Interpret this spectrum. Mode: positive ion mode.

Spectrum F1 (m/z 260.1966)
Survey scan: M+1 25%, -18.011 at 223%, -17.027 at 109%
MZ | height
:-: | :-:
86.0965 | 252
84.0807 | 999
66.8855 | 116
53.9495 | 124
Ion formula probably C12H26N3O3+. Likely class: Carboxylic acids and derivatives. (p = 0.78). RT = 1141 s Energy setting: 50.
Peaks: 86.0965: C5H12N+ (C7H14N2O3 lost) | 84.0807: C5H10N+ (C7H16N2O3 lost)

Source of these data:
Species: Escherichia coli
MS platform: Thermo Orbitrap Exploris 240
Strain: clinical isolate
Material: culture supernatant
Time: 2 h
Treatment: untreated growth control
Sample metadata: sample source: E coli bacteria medium supernatant
Project: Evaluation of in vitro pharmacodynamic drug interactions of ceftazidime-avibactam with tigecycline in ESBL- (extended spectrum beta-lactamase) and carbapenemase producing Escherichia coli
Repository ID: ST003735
